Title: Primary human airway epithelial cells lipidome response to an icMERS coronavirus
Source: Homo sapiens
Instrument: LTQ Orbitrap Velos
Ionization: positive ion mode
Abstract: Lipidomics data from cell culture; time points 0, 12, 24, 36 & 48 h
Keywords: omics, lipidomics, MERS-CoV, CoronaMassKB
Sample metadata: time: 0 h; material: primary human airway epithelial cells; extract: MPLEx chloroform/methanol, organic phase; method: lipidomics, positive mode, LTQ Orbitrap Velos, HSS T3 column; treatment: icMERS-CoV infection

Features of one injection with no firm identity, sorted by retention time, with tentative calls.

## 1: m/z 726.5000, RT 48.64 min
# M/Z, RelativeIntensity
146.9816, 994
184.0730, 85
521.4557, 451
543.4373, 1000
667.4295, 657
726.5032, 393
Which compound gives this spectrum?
Likely formula C38H74NO8P ([M+Na]+, ion C38H74NNaO8P+). Class: Glycerophospholipids. (p = 0.87).
Fragment ions: 726.5032 C38H74NNaO8P+ precursor; 667.4295 C35H65NaO8P+ (loss of C3H9N); 543.4373 C33H60NaO4+; 521.4557 C33H61O4+; 146.9816 C2H5NaO4P+

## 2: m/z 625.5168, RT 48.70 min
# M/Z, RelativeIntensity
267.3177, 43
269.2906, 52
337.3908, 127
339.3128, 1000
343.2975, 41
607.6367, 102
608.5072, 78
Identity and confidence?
The ion is C41H69O4+. This scan alone may not settle the call. Some main peaks are unassigned, so the spectrum may be mixed.

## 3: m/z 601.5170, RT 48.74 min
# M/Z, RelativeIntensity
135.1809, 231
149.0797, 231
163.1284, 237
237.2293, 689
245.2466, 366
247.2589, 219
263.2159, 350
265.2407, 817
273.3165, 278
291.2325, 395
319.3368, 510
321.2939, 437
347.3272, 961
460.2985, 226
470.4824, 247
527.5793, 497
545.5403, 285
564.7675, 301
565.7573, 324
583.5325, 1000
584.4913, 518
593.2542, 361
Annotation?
Ion formula probably C39H69O4+. This scan alone may not settle the call. Some main peaks are unassigned, so the spectrum may be mixed.

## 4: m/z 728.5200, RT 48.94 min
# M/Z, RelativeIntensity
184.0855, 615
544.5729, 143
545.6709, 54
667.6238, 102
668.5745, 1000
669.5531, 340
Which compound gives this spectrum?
Ion formula probably C40H75NO8P+. Some main peaks are unassigned, so the spectrum may be mixed.

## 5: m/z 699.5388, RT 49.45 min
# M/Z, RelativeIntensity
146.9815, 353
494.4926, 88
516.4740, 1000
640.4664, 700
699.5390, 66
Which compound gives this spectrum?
Likely formula C37H77N2O6P ([M+Na]+, ion C37H77N2NaO6P+). (p = 0.95).
Fragment ions: 699.5390 C37H77N2NaO6P+ precursor; 640.4664 C34H68NNaO6P+ (loss of C3H9N); 516.4740 C32H63NNaO2+; 494.4926 C32H64NO2+; 146.9815 C2H5NaO4P+

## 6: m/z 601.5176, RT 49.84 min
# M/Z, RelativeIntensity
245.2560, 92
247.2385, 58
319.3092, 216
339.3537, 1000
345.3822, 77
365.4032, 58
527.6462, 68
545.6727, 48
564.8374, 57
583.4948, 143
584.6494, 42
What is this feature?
Ion formula probably C39H69O4+. This scan alone may not settle the call. Some main peaks are unassigned, so the spectrum may be mixed.

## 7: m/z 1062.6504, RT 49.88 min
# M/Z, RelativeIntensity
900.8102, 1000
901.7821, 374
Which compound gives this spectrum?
Ion formula probably C52H97NNaO19+. This scan alone may not settle the call.

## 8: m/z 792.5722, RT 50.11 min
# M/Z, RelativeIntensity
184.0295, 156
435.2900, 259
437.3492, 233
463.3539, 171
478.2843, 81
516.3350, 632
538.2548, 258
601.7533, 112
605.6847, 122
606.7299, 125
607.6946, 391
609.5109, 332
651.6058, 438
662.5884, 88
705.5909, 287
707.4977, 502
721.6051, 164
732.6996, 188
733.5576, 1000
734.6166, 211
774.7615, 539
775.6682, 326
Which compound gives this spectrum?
Ion formula probably C42H83NO10P+.

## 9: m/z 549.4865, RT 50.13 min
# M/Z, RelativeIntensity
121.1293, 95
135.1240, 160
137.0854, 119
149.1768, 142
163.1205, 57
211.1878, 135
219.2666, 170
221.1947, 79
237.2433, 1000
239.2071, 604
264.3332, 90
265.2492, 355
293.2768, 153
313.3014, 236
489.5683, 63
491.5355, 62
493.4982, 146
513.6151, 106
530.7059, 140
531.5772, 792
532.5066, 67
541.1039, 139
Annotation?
The ion is C35H65O4+. This scan alone may not settle the call. Some main peaks are unassigned, so the spectrum may be mixed.

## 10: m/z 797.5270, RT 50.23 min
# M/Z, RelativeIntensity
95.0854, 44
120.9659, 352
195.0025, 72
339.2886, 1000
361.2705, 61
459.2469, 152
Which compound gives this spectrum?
Ion formula probably C42H79NaO10P+.
Fragment ions: 459.2469 C21H41NaO7P+; 361.2705 C21H38NaO3+; 339.2886 C21H39O3+; 195.0025 C3H9NaO6P+; 95.0854 C7H11+

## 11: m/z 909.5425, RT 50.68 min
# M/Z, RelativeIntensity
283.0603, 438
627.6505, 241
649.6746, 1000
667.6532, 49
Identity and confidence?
Ion formula probably C47H83NaO13P+. This ion alone may not settle the call. Some main peaks are unassigned, so the spectrum may be mixed.

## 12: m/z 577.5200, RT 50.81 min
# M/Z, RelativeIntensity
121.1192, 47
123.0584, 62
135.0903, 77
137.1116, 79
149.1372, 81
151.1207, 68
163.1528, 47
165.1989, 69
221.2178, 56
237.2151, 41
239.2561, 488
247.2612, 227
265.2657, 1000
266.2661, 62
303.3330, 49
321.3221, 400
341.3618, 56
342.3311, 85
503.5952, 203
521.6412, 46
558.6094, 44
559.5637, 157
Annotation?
The ion is C37H69O4+. This scan alone may not settle the call. Some main peaks are unassigned, so the spectrum may be mixed.

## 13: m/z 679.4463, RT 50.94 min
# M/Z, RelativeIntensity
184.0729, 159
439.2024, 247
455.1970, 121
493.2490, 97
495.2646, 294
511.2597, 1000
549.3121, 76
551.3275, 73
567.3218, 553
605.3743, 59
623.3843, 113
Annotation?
Ion formula probably C42H64O5P+. (p = 0.53).
Fragment ions: 623.3843 C38H56O5P+ (loss of C4H8); 605.3743 C38H54O4P+ (loss of C4H10O); 567.3218 C34H48O5P+; 551.3275 C34H48O4P+; 549.3121 C34H46O4P+; 511.2597 C30H40O5P+; 495.2646 C30H40O4P+; 493.2490 C30H38O4P+; 455.1970 C26H32O5P+; 439.2024 C26H32O4P+
Chance of each structure for C42H63O5P [M+H]+: CC(C)(C)c1ccc(OP(=O)(Oc2ccc(C(C)(C)C)cc2C(C)(C)C)Oc2ccc(C(C)(C)CO)cc2C(C)(C)C)c(C(C)(C)C)c1 (in silico): 0.14; none of these: 0.86

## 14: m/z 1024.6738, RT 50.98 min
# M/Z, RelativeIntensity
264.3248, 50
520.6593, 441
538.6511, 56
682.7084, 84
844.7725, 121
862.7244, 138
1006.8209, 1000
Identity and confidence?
Ion formula probably C52H98NO18+. This ion alone may not settle the call. Some main peaks are unassigned, so the spectrum may be mixed.

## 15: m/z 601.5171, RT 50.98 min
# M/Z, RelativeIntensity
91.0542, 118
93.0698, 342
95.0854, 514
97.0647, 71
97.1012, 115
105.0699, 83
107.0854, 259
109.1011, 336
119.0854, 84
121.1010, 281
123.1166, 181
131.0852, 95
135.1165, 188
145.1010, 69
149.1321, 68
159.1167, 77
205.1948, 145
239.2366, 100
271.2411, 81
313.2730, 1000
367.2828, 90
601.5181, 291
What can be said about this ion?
Ion formula probably C39H69O4+.
Fragment ions: 601.5181 C39H69O4+ precursor; 367.2828 C22H39O4+; 313.2730 C19H37O3+; 271.2411 C20H31+; 239.2366 C16H31O+; 205.1948 C15H25+; 159.1167 C12H15+; 149.1321 C11H17+; 145.1010 C11H13+; 135.1165 C10H15+; 131.0852 C10H11+; 123.1166 C9H15+; 121.1010 C9H13+; 119.0854 C9H11+; 109.1011 C8H13+; 107.0854 C8H11+; 105.0699 C8H9+; 97.1012 C7H13+; 97.0647 C6H9O+; 95.0854 C7H11+; 93.0698 C7H9+; 91.0542 C7H7+

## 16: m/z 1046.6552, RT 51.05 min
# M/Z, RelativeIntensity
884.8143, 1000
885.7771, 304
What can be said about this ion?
Ion formula probably C52H97NNaO18+. This scan alone may not settle the call.

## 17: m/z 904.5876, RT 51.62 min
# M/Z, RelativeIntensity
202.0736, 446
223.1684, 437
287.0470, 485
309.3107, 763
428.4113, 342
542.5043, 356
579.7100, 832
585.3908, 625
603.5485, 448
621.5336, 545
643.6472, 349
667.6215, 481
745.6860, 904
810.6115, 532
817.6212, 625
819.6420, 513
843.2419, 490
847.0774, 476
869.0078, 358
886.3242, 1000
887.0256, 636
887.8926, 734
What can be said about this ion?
Ion formula probably C47H87NO13P+.

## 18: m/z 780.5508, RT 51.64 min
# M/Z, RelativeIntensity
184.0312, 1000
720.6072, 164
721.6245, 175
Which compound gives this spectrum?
Tentatively the lipid PC 36:5 (C44H78NO8P, [M+H]+). This scan alone may not settle the call. (p = 0.66)

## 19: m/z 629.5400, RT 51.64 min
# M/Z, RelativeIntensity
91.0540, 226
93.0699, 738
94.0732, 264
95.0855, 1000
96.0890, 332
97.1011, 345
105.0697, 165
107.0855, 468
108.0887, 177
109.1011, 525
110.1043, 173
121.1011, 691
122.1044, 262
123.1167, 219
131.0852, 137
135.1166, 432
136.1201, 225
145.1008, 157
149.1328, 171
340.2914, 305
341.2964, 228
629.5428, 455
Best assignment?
Ion formula probably C41H71O4+.

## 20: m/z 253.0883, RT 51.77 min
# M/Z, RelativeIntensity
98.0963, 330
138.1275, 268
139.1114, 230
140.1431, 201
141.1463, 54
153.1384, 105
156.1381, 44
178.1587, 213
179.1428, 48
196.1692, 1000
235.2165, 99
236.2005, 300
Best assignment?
By mass alone: 139.1114 C9H15O+.

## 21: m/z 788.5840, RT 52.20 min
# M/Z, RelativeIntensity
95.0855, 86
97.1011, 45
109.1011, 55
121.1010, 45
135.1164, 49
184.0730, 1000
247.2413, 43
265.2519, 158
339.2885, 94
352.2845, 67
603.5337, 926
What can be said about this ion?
By mass alone: 109.1011 C8H13+, 95.0855 C7H11+.

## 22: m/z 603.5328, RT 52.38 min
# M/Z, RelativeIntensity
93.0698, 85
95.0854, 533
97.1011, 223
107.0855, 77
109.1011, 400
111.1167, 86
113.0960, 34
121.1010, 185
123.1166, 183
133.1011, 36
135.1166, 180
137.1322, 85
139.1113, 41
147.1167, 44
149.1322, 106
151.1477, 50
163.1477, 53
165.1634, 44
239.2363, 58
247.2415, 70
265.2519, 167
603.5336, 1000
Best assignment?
Likely formula C39H72O5 ([M+H-H2O]+, ion C39H71O4+). Class: Glycerolipids. (p = 0.90).
Fragment ions: 603.5336 C39H71O4+ precursor; 265.2519 C18H33O+; 247.2415 C18H31+; 239.2363 C16H31O+; 165.1634 C12H21+; 163.1477 C12H19+; 151.1477 C11H19+; 149.1322 C11H17+; 147.1167 C11H15+; 139.1113 C9H15O+; 137.1322 C10H17+; 135.1166 C10H15+; 133.1011 C10H13+; 123.1166 C9H15+; 121.1010 C9H13+; 113.0960 C7H13O+; 111.1167 C8H15+; 109.1011 C8H13+; 107.0855 C8H11+; 97.1011 C7H13+; 95.0854 C7H11+; 93.0698 C7H9+
